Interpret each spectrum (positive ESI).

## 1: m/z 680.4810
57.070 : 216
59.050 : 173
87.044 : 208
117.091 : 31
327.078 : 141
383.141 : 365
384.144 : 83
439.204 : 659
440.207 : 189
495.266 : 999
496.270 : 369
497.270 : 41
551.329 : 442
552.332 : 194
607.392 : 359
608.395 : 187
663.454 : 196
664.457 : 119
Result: Precursor loses NH3 to 663.454. Likely Tris(2,4-di-tert-butylphenyl)phosphate, CC(C)(C)c1ccc(OP(=O)(Oc2ccc(C(C)(C)C)cc2C(C)(C)C)Oc2ccc(C(C)(C)C)cc2C(C)(C)C)c(C(C)(C)C)c1 (C42H63O4P, [M+NH4]+). Class: Organic phosphoric acids and derivatives. Estimated probability 0.77. Retention time: 416 s.
Candidates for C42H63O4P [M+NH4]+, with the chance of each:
Tris(2,4-di-tert-butylphenyl)phosphate, CC(C)(C)c1ccc(OP(=O)(Oc2ccc(C(C)(C)C)cc2C(C)(C)C)Oc2ccc(C(C)(C)C)cc2C(C)(C)C)c(C(C)(C)C)c1, p=77%
other, p=23%

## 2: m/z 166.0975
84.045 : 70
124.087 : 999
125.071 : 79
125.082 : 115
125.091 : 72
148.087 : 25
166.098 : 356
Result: Precursor loses C2H2O to 124.087. C8H12N3O+; most likely C8H11N3O as [M+H]+. No structure assigned. Estimated probability 0.89. Retention time: 416 s.
Candidates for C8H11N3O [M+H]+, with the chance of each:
N-(2,5-dimethylpyrimidin-4-yl)acetamide, CC(=O)Nc1nc(C)ncc1C (in silico), p=9%
CC(=O)Nc1cnc(C)nc1C (in silico), p=4%
CC(=O)Nc1nc(C)cnc1C (in silico), p=4%
other, p=83%

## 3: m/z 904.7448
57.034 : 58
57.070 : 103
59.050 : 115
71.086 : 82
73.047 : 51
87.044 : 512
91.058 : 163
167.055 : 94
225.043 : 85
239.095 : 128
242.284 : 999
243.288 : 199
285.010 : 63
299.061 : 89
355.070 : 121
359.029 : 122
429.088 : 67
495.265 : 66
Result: Fragments with one fitting formula: 87.044 C4H7O2+, 59.050 C3H7O+, 57.070 C4H9+. Retention time: 418 s.

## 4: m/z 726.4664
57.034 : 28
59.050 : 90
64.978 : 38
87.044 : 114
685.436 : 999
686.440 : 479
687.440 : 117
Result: Fragments with one fitting formula: 87.044 C4H7O2+, 59.050 C3H7O+. Ranked ion formulas (unconfirmed): C35H68NO14+ (80% of fragment height). Retention time: 418 s.

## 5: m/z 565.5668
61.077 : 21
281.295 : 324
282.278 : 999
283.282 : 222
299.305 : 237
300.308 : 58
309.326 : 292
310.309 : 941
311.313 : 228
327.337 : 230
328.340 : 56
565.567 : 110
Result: [M+H]+ of C36H72N2O2; probably N-[2-(hexadecanoylamino)ethyl]octadecanamide, CCCCCCCCCCCCCCCCCC(=O)NCCNC(=O)CCCCCCCCCCCCCCC or a near isomer. Class: Fatty Acyls. Estimated probability 0.73. Retention time: 424 s.
Candidates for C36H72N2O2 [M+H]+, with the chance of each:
N-[2-(hexadecanoylamino)ethyl]octadecanamide, CCCCCCCCCCCCCCCCCC(=O)NCCNC(=O)CCCCCCCCCCCCCCC, p=73%
other, p=27%

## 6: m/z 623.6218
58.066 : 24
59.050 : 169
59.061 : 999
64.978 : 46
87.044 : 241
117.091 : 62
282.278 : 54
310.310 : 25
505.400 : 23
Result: Fragments with one fitting formula: 87.044 C4H7O2+, 59.061 C2H7N2+, 59.050 C3H7O+. Retention time: 424 s.

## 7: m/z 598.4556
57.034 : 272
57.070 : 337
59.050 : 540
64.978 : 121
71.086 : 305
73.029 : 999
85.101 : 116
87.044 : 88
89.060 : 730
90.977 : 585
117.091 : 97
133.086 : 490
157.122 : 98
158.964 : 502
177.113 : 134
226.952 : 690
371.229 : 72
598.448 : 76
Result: Fragments with one fitting formula: 89.060 C4H9O2+, 73.029 C3H5O2+, 59.050 C3H7O+. Retention time: 424 s.

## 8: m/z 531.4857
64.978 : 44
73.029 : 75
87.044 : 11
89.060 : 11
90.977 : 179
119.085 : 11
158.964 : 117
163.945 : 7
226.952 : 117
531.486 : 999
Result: The ion is C32H64N2NaO2+. This ion alone may not settle the call. Retention time: 426 s.

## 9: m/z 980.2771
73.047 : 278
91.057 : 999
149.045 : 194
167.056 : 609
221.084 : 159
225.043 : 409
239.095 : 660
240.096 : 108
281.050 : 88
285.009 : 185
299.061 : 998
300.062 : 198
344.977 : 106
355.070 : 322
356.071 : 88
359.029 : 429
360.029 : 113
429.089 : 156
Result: Likely siloxane background ion. Estimated probability 0.95. Retention time: 426 s.

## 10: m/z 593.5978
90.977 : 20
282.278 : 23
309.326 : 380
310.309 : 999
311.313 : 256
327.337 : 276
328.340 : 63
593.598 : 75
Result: [M+H]+ of C38H76N2O2; probably CCCCCCCCCCCCCCCCCC(=O)NCCNC(=O)CCCCCCCCCCCCCCCCC or a near isomer. Class: Fatty Acyls. Estimated probability 0.75. Retention time: 426 s.
Candidates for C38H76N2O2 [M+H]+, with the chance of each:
CCCCCCCCCCCCCCCCCC(=O)NCCNC(=O)CCCCCCCCCCCCCCCCC, p=75%
other, p=25%

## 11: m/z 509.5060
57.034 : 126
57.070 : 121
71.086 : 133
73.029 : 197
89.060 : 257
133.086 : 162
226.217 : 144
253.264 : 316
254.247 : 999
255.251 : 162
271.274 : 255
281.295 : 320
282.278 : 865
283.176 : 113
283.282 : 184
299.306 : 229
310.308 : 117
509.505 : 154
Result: [M+H]+ of C32H64N2O2; probably N-[2-(tetradecanoylamino)ethyl]hexadecanamide, CCCCCCCCCCCCCCCC(=O)NCCNC(=O)CCCCCCCCCCCCC or a near isomer. Estimated probability 0.78. Retention time: 426 s.
Candidates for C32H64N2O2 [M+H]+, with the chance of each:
N-[2-(tetradecanoylamino)ethyl]hexadecanamide, CCCCCCCCCCCCCCCC(=O)NCCNC(=O)CCCCCCCCCCCCC, p=78%
other, p=22%

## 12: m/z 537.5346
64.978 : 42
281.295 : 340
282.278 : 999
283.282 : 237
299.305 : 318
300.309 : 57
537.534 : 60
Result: Main product ions: 299.305 C18H39N2O+, 282.278 C18H36NO+, 281.295 C18H37N2+. Tentatively N-[2-(hexadecanoylamino)ethyl]hexadecanamide, CCCCCCCCCCCCCCCC(=O)NCCNC(=O)CCCCCCCCCCCCCCC or a related isomer (C34H68N2O2, [M+H]+). Estimated probability 0.68. Retention time: 429 s.
Candidates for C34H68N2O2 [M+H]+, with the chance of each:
N-[2-(hexadecanoylamino)ethyl]hexadecanamide, CCCCCCCCCCCCCCCC(=O)NCCNC(=O)CCCCCCCCCCCCCCC, p=68%
other, p=32%

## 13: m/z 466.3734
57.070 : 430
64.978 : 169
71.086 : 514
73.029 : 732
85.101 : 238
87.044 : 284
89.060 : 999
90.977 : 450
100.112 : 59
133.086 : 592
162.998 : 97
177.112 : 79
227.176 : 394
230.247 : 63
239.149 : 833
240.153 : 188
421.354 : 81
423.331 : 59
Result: C24H52NO7+; most likely C24H48O7 as [M+NH4]+. No structure assigned. Class: Carboxylic acids and derivatives. Estimated probability 0.87. Retention time: 431 s.
Candidates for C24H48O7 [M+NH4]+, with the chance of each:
CCCCCCCCCCCCCC(=O)OCCOCCOCCOCCOCCO, p=7%
CCCCCCCCCCCCCOCCOCCOCCOCCOCCOC=O (in silico), p=7%
CCCCCCCCCCCCOCCOCCOCCOCCOCCOC(C)=O, p=4%
other, p=82%

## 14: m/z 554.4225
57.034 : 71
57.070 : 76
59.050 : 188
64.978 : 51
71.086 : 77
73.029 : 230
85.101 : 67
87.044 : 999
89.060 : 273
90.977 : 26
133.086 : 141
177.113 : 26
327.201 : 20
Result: Fragments with one fitting formula: 89.060 C4H9O2+, 87.044 C4H7O2+, 73.029 C3H5O2+. Ranked ion formulas (unconfirmed): C28H61NO7P+ (90% of fragment height). Retention time: 431 s.

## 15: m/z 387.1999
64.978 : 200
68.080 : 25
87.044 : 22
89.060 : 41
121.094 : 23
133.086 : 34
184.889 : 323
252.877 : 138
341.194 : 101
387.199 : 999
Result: Precursor loses CH2O2 to 341.194. The ion is C17H32NaO8+. This ion alone may not settle the call. Retention time: 432 s.

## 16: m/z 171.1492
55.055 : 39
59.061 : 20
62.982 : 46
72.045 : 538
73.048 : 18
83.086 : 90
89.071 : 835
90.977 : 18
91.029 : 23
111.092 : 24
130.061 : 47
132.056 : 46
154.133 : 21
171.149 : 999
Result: Main product ions: 89.071 C3H9N2O+, 83.086 C6H11+, 72.045 C3H6NO+, 55.055 C4H7+. C9H19N2O+; most likely C9H18N2O as [M+H]+. No structure assigned. Estimated probability 0.89. Retention time: 433 s.
Candidates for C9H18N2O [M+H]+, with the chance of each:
3-Cyclohexyl-1,1-dimethylurea, CN(C)C(=O)NC1CCCCC1, p=28%
other, p=72%

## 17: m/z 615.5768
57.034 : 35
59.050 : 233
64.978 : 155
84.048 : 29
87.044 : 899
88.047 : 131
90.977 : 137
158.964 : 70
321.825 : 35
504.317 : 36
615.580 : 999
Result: [M+Na]+ of C38H76N2O2; probably CCCCCCCCCCCCCCCCCC(=O)NCCNC(=O)CCCCCCCCCCCCCCCCC or a near isomer. Class: Fatty Acyls. This ion alone may not settle the call. Estimated probability 0.71. Retention time: 436 s.

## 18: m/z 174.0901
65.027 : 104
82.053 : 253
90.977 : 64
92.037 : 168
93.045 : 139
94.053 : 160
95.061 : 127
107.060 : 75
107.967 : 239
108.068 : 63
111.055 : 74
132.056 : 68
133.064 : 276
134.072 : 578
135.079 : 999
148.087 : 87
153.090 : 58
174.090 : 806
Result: Ranked ion formulas (unconfirmed): C11H12NO+ (47% of fragment height). Top candidate: [M+H]+ of C11H11NO. Retention time: 441 s.

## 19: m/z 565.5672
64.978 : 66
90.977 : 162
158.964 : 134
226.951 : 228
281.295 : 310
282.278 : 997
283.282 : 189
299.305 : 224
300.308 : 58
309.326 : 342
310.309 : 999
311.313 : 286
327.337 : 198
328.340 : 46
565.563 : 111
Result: [M+H]+ of C36H72N2O2; probably N-[2-(hexadecanoylamino)ethyl]octadecanamide, CCCCCCCCCCCCCCCCCC(=O)NCCNC(=O)CCCCCCCCCCCCCCC or a near isomer. Estimated probability 0.72. Retention time: 444 s.
Candidates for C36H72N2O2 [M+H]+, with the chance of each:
N-[2-(hexadecanoylamino)ethyl]octadecanamide, CCCCCCCCCCCCCCCCCC(=O)NCCNC(=O)CCCCCCCCCCCCCCC, p=72%
other, p=28%

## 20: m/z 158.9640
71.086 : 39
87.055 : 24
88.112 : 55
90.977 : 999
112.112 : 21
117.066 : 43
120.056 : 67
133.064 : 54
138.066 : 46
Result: Likely inorganic or metal-containing ion. Estimated probability 0.80. Retention time: 445 s.

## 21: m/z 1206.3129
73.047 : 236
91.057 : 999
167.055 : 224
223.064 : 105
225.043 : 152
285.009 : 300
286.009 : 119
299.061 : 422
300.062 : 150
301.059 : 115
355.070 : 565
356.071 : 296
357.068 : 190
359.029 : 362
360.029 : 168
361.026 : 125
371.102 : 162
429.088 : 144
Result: Likely siloxane background ion. Estimated probability 0.95. Retention time: 445 s.

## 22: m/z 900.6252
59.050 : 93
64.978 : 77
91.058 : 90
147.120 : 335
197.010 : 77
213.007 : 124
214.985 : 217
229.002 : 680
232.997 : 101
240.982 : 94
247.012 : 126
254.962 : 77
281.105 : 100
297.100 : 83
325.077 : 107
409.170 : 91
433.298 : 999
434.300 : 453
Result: Fragments with one fitting formula: 59.050 C3H7O+. Retention time: 446 s.

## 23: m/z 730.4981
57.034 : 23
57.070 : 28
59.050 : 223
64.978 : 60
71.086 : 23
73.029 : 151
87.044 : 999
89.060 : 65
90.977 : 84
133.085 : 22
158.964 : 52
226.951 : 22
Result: Fragment formulas: 89.060 C4H9O2+, 87.044 C4H7O2+, 73.029 C3H5O2+, 59.050 C3H7O+. Ion formula probably C35H72NO14+. Estimated probability 0.64. Retention time: 447 s.

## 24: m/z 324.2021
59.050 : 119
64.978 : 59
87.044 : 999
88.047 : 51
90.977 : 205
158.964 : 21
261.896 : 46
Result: Fragments with one fitting formula: 87.044 C4H7O2+, 59.050 C3H7O+. Ranked ion formulas (unconfirmed): C14H30NO7+ (44% of fragment height). Retention time: 448 s.

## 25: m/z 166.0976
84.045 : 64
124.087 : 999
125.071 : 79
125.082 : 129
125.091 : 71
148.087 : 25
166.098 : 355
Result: Precursor loses C2H2O to 124.087. C8H12N3O+; most likely C8H11N3O as [M+H]+. No structure assigned. Estimated probability 0.89. Retention time: 448 s.
Candidates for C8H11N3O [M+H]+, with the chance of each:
N-(2,5-dimethylpyrimidin-4-yl)acetamide, CC(=O)Nc1nc(C)ncc1C (in silico), p=9%
CC(=O)Nc1cnc(C)nc1C (in silico), p=4%
CC(=O)Nc1nc(C)cnc1C (in silico), p=4%
other, p=83%

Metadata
MS platform: Q Exactive
Method: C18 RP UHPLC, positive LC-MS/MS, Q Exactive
Run type: blank
Study: Kulomo-related molecule 94NPD1
Tags: kulomo, metabolite
